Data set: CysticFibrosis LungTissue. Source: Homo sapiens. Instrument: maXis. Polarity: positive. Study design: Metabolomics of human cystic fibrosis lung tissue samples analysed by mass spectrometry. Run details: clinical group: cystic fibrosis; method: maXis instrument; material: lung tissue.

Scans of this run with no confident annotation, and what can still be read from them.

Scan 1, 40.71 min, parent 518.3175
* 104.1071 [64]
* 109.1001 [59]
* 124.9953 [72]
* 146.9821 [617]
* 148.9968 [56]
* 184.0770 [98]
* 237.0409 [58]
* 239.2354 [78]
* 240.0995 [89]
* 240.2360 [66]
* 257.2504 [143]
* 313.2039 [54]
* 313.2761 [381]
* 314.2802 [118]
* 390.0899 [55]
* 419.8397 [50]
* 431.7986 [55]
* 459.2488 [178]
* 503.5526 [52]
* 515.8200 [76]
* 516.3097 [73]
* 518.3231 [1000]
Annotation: A weak lead: LPC 16:0, C24H50NO7P, [M+Na]+.
Peaks:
518.3231 C24H50NNaO7P+ (precursor)
459.2488 C21H41NaO7P+
313.2761 C19H37O3+
257.2504 C16H33O2+
239.2354 C16H31O+
184.0770 C12H10NO+
148.9968 C2H7NaO4P+
146.9821 C2H5NaO4P+
104.1071 C5H14NO+

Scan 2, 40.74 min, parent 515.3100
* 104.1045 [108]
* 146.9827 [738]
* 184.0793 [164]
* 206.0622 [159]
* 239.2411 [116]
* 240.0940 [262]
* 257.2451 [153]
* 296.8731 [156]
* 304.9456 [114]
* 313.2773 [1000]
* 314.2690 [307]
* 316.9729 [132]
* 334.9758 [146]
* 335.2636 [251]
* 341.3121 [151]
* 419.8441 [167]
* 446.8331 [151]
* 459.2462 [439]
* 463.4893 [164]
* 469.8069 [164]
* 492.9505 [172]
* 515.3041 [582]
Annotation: Likely the lipid LPS 16:0 (C22H44NO9P, [M+NH4]+).
Peaks:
515.3041 C22H48N2O9P+ (precursor)
459.2462 C18H40N2O9P+
314.2690 C18H36NO3+
257.2451 C16H33O2+
206.0622 C14H8NO+
146.9827 C4H4O4P+

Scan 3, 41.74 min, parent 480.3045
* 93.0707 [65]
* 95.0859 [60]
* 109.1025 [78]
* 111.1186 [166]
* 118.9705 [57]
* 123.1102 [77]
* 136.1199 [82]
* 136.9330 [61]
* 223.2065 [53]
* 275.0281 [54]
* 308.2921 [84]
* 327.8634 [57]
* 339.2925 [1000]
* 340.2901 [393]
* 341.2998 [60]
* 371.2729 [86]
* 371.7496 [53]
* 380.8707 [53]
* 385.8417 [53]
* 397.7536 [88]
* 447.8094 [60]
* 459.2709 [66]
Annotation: Ion formula probably C23H47NO7P+.
Peaks:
371.2729 C21H40O3P+
339.2925 C21H39O3+
308.2921 C20H38NO+
223.2065 C15H27O+
111.1186 C8H15+
109.1025 C8H13+
95.0859 C7H11+
93.0707 C7H9+

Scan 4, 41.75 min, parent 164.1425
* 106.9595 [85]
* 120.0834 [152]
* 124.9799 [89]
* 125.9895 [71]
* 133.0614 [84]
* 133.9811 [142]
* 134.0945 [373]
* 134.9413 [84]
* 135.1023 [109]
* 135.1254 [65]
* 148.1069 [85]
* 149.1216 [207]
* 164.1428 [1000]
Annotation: Ion formula probably C11H18N+.

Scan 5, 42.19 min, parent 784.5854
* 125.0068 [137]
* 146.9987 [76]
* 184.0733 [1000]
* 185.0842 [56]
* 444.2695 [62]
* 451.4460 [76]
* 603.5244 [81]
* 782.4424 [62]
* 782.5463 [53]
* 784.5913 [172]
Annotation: Likely formula C44H82NO8P ([M+H]+, ion C44H83NO8P+).
Peaks:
784.5913 C44H83NO8P+ (precursor)
444.2695 C19H43NO8P+
184.0733 C5H15NO4P+

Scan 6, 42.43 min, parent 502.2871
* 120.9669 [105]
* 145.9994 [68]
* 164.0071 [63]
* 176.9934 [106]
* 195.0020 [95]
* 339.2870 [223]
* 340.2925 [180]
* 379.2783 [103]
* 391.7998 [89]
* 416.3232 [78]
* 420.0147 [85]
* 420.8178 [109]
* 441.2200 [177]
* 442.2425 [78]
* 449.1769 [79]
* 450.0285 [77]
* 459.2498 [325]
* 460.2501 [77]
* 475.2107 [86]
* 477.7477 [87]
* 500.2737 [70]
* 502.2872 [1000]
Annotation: A weak lead: LPE 18:1, C23H46NO7P, [M+Na]+.
Peaks:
502.2872 C23H46NNaO7P+ (precursor)
459.2498 C21H41NaO7P+
195.0020 C3H9NaO6P+
164.0071 C2H8NNaO4P+
120.9669 C2H2O4P+

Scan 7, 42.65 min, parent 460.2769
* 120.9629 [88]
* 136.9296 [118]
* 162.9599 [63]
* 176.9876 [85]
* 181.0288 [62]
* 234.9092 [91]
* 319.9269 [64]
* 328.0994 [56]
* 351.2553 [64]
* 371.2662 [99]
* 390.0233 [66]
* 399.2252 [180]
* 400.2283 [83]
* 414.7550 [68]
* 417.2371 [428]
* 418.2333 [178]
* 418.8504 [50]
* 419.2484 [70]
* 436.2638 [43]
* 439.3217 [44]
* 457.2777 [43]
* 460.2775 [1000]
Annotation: A weak lead: LPE O-16:1, C21H44NO6P, [M+Na]+.

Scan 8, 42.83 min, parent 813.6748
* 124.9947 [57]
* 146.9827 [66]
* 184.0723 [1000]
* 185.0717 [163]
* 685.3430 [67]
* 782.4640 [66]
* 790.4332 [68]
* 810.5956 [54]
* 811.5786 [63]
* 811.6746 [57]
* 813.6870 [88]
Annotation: Ion formula probably C47H94N2O6P+. This scan alone may not settle the call.
Peaks:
813.6870 C47H94N2O6P+ (precursor)
184.0723 C5H15NO4P+
146.9827 C4H4O4P+

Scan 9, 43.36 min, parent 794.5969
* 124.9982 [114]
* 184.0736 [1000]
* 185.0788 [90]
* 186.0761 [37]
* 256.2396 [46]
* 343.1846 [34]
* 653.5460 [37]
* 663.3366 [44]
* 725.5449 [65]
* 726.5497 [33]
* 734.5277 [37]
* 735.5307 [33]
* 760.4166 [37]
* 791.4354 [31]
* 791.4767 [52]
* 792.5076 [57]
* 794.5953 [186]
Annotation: Likely formula C46H84NO7P ([M+H]+, ion C46H85NO7P+). Class: Glycerophospholipids.
Peaks:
725.5449 C42H78O7P+
184.0736 C5H15NO4P+
124.9982 C2H6O4P+

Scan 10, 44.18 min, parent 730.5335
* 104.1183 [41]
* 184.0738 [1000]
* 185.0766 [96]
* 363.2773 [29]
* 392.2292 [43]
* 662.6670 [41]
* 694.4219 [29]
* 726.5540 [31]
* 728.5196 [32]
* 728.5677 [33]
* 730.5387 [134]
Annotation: Likely formula C40H76NO8P ([M+H]+, ion C40H77NO8P+).

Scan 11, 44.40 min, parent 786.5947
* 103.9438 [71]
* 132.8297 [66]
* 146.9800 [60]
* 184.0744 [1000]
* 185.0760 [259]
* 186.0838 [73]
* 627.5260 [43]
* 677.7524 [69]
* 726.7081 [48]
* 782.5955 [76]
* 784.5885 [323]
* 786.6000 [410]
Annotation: Ion formula probably C44H85NO8P+. This scan alone may not settle the call.

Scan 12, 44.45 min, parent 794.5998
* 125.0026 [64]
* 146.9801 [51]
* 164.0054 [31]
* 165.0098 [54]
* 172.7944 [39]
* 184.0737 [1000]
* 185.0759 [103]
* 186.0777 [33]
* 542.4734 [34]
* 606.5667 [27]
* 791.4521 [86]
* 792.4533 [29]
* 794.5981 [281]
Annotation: Ion formula probably C46H85NO7P+. Class: Glycerophospholipids.
Peaks:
794.5981 C46H85NO7P+ (precursor)
184.0737 C5H15NO4P+

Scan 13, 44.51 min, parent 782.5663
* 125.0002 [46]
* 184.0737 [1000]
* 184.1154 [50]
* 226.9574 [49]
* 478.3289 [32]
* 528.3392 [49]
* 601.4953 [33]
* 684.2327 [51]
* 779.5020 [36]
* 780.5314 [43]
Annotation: Likely formula C44H80NO8P ([M+H]+, ion C44H81NO8P+). Class: Glycerophospholipids.
Peaks:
528.3392 C28H51NO6P+
125.0002 C2H6O4P+

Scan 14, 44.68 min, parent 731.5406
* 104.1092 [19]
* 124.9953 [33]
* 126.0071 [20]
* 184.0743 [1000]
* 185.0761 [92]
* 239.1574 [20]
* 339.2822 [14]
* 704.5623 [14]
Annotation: Ion formula C40H77NO8P+; adduct and structure open. Class: Glycerophospholipids. What was isolated is the M+1 isotope of that ion.

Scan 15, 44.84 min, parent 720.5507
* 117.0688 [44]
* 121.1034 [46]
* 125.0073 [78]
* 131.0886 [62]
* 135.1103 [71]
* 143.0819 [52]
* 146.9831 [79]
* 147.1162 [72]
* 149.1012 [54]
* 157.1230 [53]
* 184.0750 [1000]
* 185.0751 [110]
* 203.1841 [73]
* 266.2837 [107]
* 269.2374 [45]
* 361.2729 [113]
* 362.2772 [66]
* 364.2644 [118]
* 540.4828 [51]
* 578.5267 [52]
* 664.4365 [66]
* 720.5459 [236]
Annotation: Likely the lipid PC 31:0 (C39H78NO8P, [M+H]+).
Peaks:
578.5267 C33H73NO4P+
361.2729 C23H37O3+
266.2837 C18H36N+
157.1230 C9H17O2+
147.1162 C11H15+
146.9831 C4H4O4P+
117.0688 C9H9+

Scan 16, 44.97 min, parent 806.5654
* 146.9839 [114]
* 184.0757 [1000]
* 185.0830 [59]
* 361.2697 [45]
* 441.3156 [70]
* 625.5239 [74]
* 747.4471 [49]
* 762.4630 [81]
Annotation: Likely formula C46H80NO8P ([M+H]+, ion C46H81NO8P+). Class: Glycerophospholipids.
Peaks:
146.9839 C4H4O4P+

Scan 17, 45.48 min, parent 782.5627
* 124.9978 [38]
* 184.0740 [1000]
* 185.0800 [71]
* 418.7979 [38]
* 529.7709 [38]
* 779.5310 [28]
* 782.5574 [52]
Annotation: Ion formula probably C42H82NNaO8P+. Another ion of the same compound would help confirm this.

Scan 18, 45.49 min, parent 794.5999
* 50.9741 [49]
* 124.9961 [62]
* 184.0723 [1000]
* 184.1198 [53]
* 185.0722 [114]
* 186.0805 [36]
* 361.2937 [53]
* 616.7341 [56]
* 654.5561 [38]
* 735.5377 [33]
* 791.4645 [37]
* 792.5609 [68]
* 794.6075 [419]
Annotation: Likely the lipid PC O-38:5 (C46H84NO7P, [M+H]+).
Peaks:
794.6075 C46H85NO7P+ (precursor)
184.0723 C5H15NO4P+

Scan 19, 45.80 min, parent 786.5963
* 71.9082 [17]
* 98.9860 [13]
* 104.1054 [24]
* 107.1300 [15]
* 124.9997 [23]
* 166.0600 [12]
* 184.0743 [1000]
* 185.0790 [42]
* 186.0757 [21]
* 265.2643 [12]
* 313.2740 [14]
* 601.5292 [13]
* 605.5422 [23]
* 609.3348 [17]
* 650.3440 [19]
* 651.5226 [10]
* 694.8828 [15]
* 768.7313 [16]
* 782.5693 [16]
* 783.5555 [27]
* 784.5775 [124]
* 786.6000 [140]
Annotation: Ion formula C44H85NO8P+; adduct and structure open. Class: Glycerophospholipids. This scan alone may not settle the call.

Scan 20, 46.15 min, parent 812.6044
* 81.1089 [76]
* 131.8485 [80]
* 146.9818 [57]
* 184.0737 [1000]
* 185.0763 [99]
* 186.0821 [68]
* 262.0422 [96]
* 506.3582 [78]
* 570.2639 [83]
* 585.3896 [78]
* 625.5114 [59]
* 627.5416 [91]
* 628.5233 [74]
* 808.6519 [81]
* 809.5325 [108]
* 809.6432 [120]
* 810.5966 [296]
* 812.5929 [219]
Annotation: A weak lead: PC 38:4, C46H84NO8P, [M+H]+. What was isolated is the M+2 isotope of that ion.

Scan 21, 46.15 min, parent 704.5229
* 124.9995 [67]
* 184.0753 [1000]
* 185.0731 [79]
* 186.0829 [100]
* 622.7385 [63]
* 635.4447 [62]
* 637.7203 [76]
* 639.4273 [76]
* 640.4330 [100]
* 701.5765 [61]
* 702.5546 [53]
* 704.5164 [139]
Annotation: Likely formula C38H74NO8P ([M+H]+, ion C38H75NO8P+). Class: Glycerophospholipids.
Peaks:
704.5164 C38H75NO8P+ (precursor)
124.9995 C2H6O4P+

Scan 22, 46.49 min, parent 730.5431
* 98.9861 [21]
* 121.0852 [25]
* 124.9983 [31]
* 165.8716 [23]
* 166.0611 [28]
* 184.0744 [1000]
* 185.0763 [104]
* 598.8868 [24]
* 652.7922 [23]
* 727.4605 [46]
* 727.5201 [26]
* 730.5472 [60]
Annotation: Ion formula probably C40H77NO8P+. Class: Glycerophospholipids.
